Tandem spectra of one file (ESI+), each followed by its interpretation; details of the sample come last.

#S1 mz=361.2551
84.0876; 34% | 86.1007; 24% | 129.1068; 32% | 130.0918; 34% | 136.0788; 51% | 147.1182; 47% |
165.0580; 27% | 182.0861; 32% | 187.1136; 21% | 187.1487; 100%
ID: Not annotated. Retention time: 0.6 min.

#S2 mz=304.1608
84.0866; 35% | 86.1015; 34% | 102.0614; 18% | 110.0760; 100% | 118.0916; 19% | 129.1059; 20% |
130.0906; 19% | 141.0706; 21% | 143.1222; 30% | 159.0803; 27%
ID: Unassigned. Retention time: 0.8 min.

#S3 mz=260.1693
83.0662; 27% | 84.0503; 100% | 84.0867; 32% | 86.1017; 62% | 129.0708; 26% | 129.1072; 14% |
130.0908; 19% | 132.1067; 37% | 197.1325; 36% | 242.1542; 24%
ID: Not annotated. Retention time: 1.1 min.

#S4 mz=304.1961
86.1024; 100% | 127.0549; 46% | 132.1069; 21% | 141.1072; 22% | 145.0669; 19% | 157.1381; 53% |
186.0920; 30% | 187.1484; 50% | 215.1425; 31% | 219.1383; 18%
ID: Not annotated. Retention time: 1.4 min.

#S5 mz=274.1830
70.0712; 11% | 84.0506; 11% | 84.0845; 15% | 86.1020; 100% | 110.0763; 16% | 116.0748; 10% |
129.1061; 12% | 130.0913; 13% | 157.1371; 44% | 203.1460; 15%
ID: No annotation. Retention time: 1.4 min.

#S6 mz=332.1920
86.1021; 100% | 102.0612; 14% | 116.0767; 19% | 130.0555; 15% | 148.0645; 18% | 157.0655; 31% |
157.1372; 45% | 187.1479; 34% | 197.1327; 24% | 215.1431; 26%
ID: Unassigned. Retention time: 1.5 min.

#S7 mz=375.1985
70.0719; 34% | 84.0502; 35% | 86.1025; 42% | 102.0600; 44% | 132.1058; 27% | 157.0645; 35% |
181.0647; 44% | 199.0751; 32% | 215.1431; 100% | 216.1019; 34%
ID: Likely calcium adduct ion: CaC16H34N3O2Cl+. Confidence 0.60. Retention time: 2.4 min.

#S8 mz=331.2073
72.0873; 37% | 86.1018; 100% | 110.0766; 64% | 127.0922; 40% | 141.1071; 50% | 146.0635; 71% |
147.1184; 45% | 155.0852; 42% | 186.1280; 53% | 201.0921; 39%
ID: Not annotated. Retention time: 2.4 min.

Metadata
Organism: Mus musculus
Instrument: impact
Run details: material: feces; health: healthy; latitude and longitude as deposited: 32.84 N, 117.26 W; treatment: uninfected control; extract: 50% methanol; infection phase: post; time: day 64 post-infection; method: LC-MS C18 positive ESI, maXis Impact
MassIVE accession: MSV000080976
